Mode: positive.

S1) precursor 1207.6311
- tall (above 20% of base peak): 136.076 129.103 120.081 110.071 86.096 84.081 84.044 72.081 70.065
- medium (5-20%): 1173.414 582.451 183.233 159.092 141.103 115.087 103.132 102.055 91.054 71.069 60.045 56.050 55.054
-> Small ions: 159.092 C10H11N2+, 141.103 C7H13N2O+, 136.076 C8H10NO+, 129.103 C6H13N2O+, 120.081 C8H10N+, 115.087 C5H11N2O+, 110.071 C5H8N3+, 102.055 C4H8NO2+, 91.054 C7H7+, 86.096 C5H12N+, 84.081 C5H10N+, 84.044 C4H6NO+, 72.081 C4H10N+, 70.065 C4H8N+, 60.045 C2H6NO+, 56.050 C3H6N+, 55.054 C4H7+. Retention 5.1 min.

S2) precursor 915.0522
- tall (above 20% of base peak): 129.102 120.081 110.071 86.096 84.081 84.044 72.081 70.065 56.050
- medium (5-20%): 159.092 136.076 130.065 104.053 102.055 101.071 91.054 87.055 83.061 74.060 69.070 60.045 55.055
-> Small ions: 159.092 C10H11N2+, 136.076 C8H10NO+, 130.065 C9H8N+, 129.102 C6H13N2O+, 120.081 C8H10N+, 110.071 C5H8N3+, 102.055 C4H8NO2+, 101.071 C4H9N2O+, 91.054 C7H7+, 87.055 C3H7N2O+, 86.096 C5H12N+, 84.081 C5H10N+, 84.044 C4H6NO+, 83.061 C4H7N2+, 74.060 C3H8NO+, 72.081 C4H10N+, 70.065 C4H8N+, 69.070 C5H9+, 60.045 C2H6NO+, 56.050 C3H6N+, 55.055 C4H7+. Retention 5.2 min.

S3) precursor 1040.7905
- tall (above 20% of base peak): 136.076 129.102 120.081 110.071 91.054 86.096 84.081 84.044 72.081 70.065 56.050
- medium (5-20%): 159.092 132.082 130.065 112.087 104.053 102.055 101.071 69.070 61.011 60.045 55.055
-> Small ions: 159.092 C10H11N2+, 136.076 C8H10NO+, 130.065 C9H8N+, 129.102 C6H13N2O+, 120.081 C8H10N+, 112.087 C5H10N3+, 110.071 C5H8N3+, 102.055 C4H8NO2+, 101.071 C4H9N2O+, 91.054 C7H7+, 86.096 C5H12N+, 84.081 C5H10N+, 84.044 C4H6NO+, 72.081 C4H10N+, 70.065 C4H8N+, 69.070 C5H9+, 60.045 C2H6NO+, 56.050 C3H6N+, 55.055 C4H7+. Retention 5.2 min.

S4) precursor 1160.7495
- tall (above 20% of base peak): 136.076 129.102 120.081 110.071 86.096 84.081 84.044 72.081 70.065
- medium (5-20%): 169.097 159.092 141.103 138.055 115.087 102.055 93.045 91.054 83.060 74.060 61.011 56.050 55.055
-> Small ions: 169.097 C8H13N2O2+, 159.092 C10H11N2+, 141.103 C7H13N2O+, 138.055 C7H8NO2+, 136.076 C8H10NO+, 129.102 C6H13N2O+, 120.081 C8H10N+, 115.087 C5H11N2O+, 110.071 C5H8N3+, 102.055 C4H8NO2+, 93.045 C5H5N2+, 91.054 C7H7+, 86.096 C5H12N+, 84.081 C5H10N+, 84.044 C4H6NO+, 83.060 C4H7N2+, 74.060 C3H8NO+, 72.081 C4H10N+, 70.065 C4H8N+, 56.050 C3H6N+, 55.055 C4H7+. Retention 5.2 min.

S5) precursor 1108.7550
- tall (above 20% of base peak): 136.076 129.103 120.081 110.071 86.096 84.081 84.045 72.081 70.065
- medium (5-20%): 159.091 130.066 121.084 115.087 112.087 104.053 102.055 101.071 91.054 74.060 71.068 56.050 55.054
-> Small ions: 136.076 C8H10NO+, 130.066 C9H8N+, 129.103 C6H13N2O+, 120.081 C8H10N+, 115.087 C5H11N2O+, 112.087 C5H10N3+, 110.071 C5H8N3+, 102.055 C4H8NO2+, 101.071 C4H9N2O+, 91.054 C7H7+, 86.096 C5H12N+, 84.081 C5H10N+, 84.045 C4H6NO+, 74.060 C3H8NO+, 72.081 C4H10N+, 70.065 C4H8N+, 56.050 C3H6N+, 55.054 C4H7+. Retention 5.1 min.

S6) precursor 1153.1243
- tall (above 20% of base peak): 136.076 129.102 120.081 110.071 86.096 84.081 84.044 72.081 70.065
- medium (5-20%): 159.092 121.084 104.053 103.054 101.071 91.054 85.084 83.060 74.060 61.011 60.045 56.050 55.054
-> Small ions: 159.092 C10H11N2+, 136.076 C8H10NO+, 129.102 C6H13N2O+, 120.081 C8H10N+, 110.071 C5H8N3+, 103.054 C8H7+, 101.071 C4H9N2O+, 91.054 C7H7+, 86.096 C5H12N+, 84.081 C5H10N+, 84.044 C4H6NO+, 83.060 C4H7N2+, 74.060 C3H8NO+, 72.081 C4H10N+, 70.065 C4H8N+, 60.045 C2H6NO+, 56.050 C3H6N+, 55.054 C4H7+. Retention 5.1 min.

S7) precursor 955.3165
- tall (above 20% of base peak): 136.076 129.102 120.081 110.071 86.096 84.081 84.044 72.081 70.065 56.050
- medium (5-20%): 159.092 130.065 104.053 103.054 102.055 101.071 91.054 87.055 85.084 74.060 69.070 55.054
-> Small ions: 159.092 C10H11N2+, 136.076 C8H10NO+, 130.065 C9H8N+, 129.102 C6H13N2O+, 120.081 C8H10N+, 110.071 C5H8N3+, 103.054 C8H7+, 102.055 C4H8NO2+, 101.071 C4H9N2O+, 91.054 C7H7+, 87.055 C3H7N2O+, 86.096 C5H12N+, 84.081 C5H10N+, 84.044 C4H6NO+, 74.060 C3H8NO+, 72.081 C4H10N+, 70.065 C4H8N+, 69.070 C5H9+, 56.050 C3H6N+, 55.054 C4H7+. Retention 5.2 min.

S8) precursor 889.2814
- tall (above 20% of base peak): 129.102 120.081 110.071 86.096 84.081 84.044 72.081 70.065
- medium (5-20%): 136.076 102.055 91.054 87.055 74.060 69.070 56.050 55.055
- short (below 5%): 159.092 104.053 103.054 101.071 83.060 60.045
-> Small ions: 136.076 C8H10NO+, 129.102 C6H13N2O+, 120.081 C8H10N+, 110.071 C5H8N3+, 102.055 C4H8NO2+, 91.054 C7H7+, 87.055 C3H7N2O+, 86.096 C5H12N+, 84.081 C5H10N+, 84.044 C4H6NO+, 74.060 C3H8NO+, 72.081 C4H10N+, 70.065 C4H8N+, 69.070 C5H9+, 56.050 C3H6N+, 55.055 C4H7+. Retention 5.2 min.

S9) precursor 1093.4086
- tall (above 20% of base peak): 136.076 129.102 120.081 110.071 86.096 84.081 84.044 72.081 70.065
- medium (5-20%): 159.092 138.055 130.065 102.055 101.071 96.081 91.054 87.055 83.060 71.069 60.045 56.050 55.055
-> Small ions: 159.092 C10H11N2+, 138.055 C7H8NO2+, 136.076 C8H10NO+, 130.065 C9H8N+, 129.102 C6H13N2O+, 120.081 C8H10N+, 110.071 C5H8N3+, 102.055 C4H8NO2+, 101.071 C4H9N2O+, 96.081 C6H10N+, 91.054 C7H7+, 87.055 C3H7N2O+, 86.096 C5H12N+, 84.081 C5H10N+, 84.044 C4H6NO+, 83.060 C4H7N2+, 72.081 C4H10N+, 70.065 C4H8N+, 60.045 C2H6NO+, 56.050 C3H6N+, 55.055 C4H7+. Retention 5.2 min.

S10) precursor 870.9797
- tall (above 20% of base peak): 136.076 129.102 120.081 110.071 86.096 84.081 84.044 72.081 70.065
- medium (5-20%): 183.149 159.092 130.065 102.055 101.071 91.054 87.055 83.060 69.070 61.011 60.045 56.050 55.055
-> Small ions: 159.092 C10H11N2+, 136.076 C8H10NO+, 130.065 C9H8N+, 129.102 C6H13N2O+, 120.081 C8H10N+, 110.071 C5H8N3+, 102.055 C4H8NO2+, 101.071 C4H9N2O+, 91.054 C7H7+, 87.055 C3H7N2O+, 86.096 C5H12N+, 84.081 C5H10N+, 84.044 C4H6NO+, 83.060 C4H7N2+, 72.081 C4H10N+, 70.065 C4H8N+, 69.070 C5H9+, 60.045 C2H6NO+, 56.050 C3H6N+, 55.055 C4H7+. Retention 5.2 min.

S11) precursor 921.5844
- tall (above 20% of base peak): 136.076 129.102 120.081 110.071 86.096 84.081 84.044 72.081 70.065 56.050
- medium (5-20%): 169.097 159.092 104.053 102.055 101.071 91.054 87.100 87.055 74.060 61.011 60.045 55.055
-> Small ions: 169.097 C8H13N2O2+, 159.092 C10H11N2+, 136.076 C8H10NO+, 129.102 C6H13N2O+, 120.081 C8H10N+, 110.071 C5H8N3+, 102.055 C4H8NO2+, 101.071 C4H9N2O+, 91.054 C7H7+, 87.055 C3H7N2O+, 86.096 C5H12N+, 84.081 C5H10N+, 84.044 C4H6NO+, 74.060 C3H8NO+, 72.081 C4H10N+, 70.065 C4H8N+, 60.045 C2H6NO+, 56.050 C3H6N+, 55.055 C4H7+. Retention 5.2 min.

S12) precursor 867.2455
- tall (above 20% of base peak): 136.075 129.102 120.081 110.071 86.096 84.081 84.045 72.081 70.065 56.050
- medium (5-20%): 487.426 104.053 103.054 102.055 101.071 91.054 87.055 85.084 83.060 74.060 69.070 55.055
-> Small ions: 136.075 C8H10NO+, 129.102 C6H13N2O+, 120.081 C8H10N+, 110.071 C5H8N3+, 103.054 C8H7+, 102.055 C4H8NO2+, 101.071 C4H9N2O+, 91.054 C7H7+, 87.055 C3H7N2O+, 86.096 C5H12N+, 84.081 C5H10N+, 84.045 C4H6NO+, 83.060 C4H7N2+, 74.060 C3H8NO+, 72.081 C4H10N+, 70.065 C4H8N+, 69.070 C5H9+, 56.050 C3H6N+, 55.055 C4H7+. Retention 5.2 min.

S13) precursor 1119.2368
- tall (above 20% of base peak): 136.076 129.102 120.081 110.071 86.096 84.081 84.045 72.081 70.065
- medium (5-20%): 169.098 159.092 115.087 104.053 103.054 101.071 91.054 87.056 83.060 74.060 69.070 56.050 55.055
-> Small ions: 169.098 C8H13N2O2+, 159.092 C10H11N2+, 136.076 C8H10NO+, 129.102 C6H13N2O+, 120.081 C8H10N+, 115.087 C5H11N2O+, 110.071 C5H8N3+, 103.054 C8H7+, 101.071 C4H9N2O+, 91.054 C7H7+, 87.056 C3H7N2O+, 86.096 C5H12N+, 84.081 C5H10N+, 84.045 C4H6NO+, 83.060 C4H7N2+, 74.060 C3H8NO+, 72.081 C4H10N+, 70.065 C4H8N+, 69.070 C5H9+, 56.050 C3H6N+, 55.055 C4H7+. Retention 5.1 min.

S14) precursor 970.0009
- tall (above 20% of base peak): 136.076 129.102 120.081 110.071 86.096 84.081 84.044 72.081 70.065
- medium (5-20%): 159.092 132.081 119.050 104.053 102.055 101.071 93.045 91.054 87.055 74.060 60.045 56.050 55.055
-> Small ions: 159.092 C10H11N2+, 136.076 C8H10NO+, 132.081 C9H10N+, 129.102 C6H13N2O+, 120.081 C8H10N+, 110.071 C5H8N3+, 102.055 C4H8NO2+, 101.071 C4H9N2O+, 93.045 C5H5N2+, 91.054 C7H7+, 87.055 C3H7N2O+, 86.096 C5H12N+, 84.081 C5H10N+, 84.044 C4H6NO+, 74.060 C3H8NO+, 72.081 C4H10N+, 70.065 C4H8N+, 60.045 C2H6NO+, 56.050 C3H6N+, 55.055 C4H7+. Retention 5.2 min.

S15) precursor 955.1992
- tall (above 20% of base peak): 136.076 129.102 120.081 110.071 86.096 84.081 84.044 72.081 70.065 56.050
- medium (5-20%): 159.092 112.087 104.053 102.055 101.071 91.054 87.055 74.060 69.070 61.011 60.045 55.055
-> Small ions: 159.092 C10H11N2+, 136.076 C8H10NO+, 129.102 C6H13N2O+, 120.081 C8H10N+, 112.087 C5H10N3+, 110.071 C5H8N3+, 102.055 C4H8NO2+, 101.071 C4H9N2O+, 91.054 C7H7+, 87.055 C3H7N2O+, 86.096 C5H12N+, 84.081 C5H10N+, 84.044 C4H6NO+, 74.060 C3H8NO+, 72.081 C4H10N+, 70.065 C4H8N+, 69.070 C5H9+, 60.045 C2H6NO+, 56.050 C3H6N+, 55.055 C4H7+. Retention 5.2 min.

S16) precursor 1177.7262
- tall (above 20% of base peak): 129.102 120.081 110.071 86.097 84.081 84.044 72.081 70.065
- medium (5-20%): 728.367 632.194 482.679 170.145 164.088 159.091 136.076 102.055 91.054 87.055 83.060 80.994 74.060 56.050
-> Small ions: 159.091 C10H11N2+, 136.076 C8H10NO+, 129.102 C6H13N2O+, 120.081 C8H10N+, 110.071 C5H8N3+, 102.055 C4H8NO2+, 91.054 C7H7+, 87.055 C3H7N2O+, 86.097 C5H12N+, 84.081 C5H10N+, 84.044 C4H6NO+, 83.060 C4H7N2+, 74.060 C3H8NO+, 72.081 C4H10N+, 70.065 C4H8N+, 56.050 C3H6N+. Retention 5.2 min.

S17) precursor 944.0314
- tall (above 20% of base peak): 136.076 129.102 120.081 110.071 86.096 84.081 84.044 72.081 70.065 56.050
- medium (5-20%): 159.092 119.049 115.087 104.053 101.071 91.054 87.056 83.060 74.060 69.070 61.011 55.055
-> Small ions: 159.092 C10H11N2+, 136.076 C8H10NO+, 129.102 C6H13N2O+, 120.081 C8H10N+, 115.087 C5H11N2O+, 110.071 C5H8N3+, 101.071 C4H9N2O+, 91.054 C7H7+, 87.056 C3H7N2O+, 86.096 C5H12N+, 84.081 C5H10N+, 84.044 C4H6NO+, 83.060 C4H7N2+, 74.060 C3H8NO+, 72.081 C4H10N+, 70.065 C4H8N+, 69.070 C5H9+, 56.050 C3H6N+, 55.055 C4H7+. Retention 5.2 min.

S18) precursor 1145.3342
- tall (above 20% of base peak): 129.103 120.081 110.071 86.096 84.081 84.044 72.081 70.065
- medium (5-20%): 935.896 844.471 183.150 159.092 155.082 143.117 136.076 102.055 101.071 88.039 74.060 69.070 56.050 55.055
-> Small ions: 159.092 C10H11N2+, 155.082 C7H11N2O2+, 136.076 C8H10NO+, 129.103 C6H13N2O+, 120.081 C8H10N+, 110.071 C5H8N3+, 102.055 C4H8NO2+, 101.071 C4H9N2O+, 88.039 C3H6NO2+, 86.096 C5H12N+, 84.081 C5H10N+, 84.044 C4H6NO+, 74.060 C3H8NO+, 72.081 C4H10N+, 70.065 C4H8N+, 69.070 C5H9+, 56.050 C3H6N+, 55.055 C4H7+. Retention 5.1 min.

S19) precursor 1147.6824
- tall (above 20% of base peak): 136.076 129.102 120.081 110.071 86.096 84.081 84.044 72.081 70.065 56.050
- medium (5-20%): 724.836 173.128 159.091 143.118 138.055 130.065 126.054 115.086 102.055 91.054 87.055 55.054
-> Small ions: 159.091 C10H11N2+, 143.118 C7H15N2O+, 138.055 C7H8NO2+, 136.076 C8H10NO+, 130.065 C9H8N+, 129.102 C6H13N2O+, 120.081 C8H10N+, 115.086 C5H11N2O+, 110.071 C5H8N3+, 102.055 C4H8NO2+, 91.054 C7H7+, 87.055 C3H7N2O+, 86.096 C5H12N+, 84.081 C5H10N+, 84.044 C4H6NO+, 72.081 C4H10N+, 70.065 C4H8N+, 56.050 C3H6N+, 55.054 C4H7+. Retention 5.2 min.

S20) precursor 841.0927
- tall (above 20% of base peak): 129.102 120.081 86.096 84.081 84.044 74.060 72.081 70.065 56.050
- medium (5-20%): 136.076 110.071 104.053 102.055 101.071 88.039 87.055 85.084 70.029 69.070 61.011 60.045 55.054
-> Small ions: 136.076 C8H10NO+, 129.102 C6H13N2O+, 120.081 C8H10N+, 110.071 C5H8N3+, 102.055 C4H8NO2+, 101.071 C4H9N2O+, 88.039 C3H6NO2+, 87.055 C3H7N2O+, 86.096 C5H12N+, 84.081 C5H10N+, 84.044 C4H6NO+, 74.060 C3H8NO+, 72.081 C4H10N+, 70.065 C4H8N+, 70.029 C3H4NO+, 69.070 C5H9+, 60.045 C2H6NO+, 56.050 C3H6N+, 55.054 C4H7+. Retention 5.2 min.

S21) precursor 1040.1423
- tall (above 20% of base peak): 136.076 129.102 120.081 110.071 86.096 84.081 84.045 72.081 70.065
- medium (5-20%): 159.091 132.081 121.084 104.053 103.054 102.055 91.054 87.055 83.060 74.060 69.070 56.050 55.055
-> Small ions: 159.091 C10H11N2+, 136.076 C8H10NO+, 132.081 C9H10N+, 129.102 C6H13N2O+, 120.081 C8H10N+, 110.071 C5H8N3+, 103.054 C8H7+, 102.055 C4H8NO2+, 91.054 C7H7+, 87.055 C3H7N2O+, 86.096 C5H12N+, 84.081 C5H10N+, 84.045 C4H6NO+, 83.060 C4H7N2+, 74.060 C3H8NO+, 72.081 C4H10N+, 70.065 C4H8N+, 69.070 C5H9+, 56.050 C3H6N+, 55.055 C4H7+. Retention 5.2 min.

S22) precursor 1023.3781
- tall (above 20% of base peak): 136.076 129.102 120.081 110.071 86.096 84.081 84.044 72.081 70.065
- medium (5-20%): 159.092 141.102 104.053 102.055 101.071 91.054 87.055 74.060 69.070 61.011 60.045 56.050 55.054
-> Small ions: 159.092 C10H11N2+, 136.076 C8H10NO+, 129.102 C6H13N2O+, 120.081 C8H10N+, 110.071 C5H8N3+, 102.055 C4H8NO2+, 101.071 C4H9N2O+, 91.054 C7H7+, 87.055 C3H7N2O+, 86.096 C5H12N+, 84.081 C5H10N+, 84.044 C4H6NO+, 74.060 C3H8NO+, 72.081 C4H10N+, 70.065 C4H8N+, 69.070 C5H9+, 60.045 C2H6NO+, 56.050 C3H6N+, 55.054 C4H7+. Retention 5.2 min.

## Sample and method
Organism or sample type: Mus musculus
Instrument: Q Exactive
Sample: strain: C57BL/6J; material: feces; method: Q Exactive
Study: Hyperglycemic Gut Antibiotic Resilience
Keywords: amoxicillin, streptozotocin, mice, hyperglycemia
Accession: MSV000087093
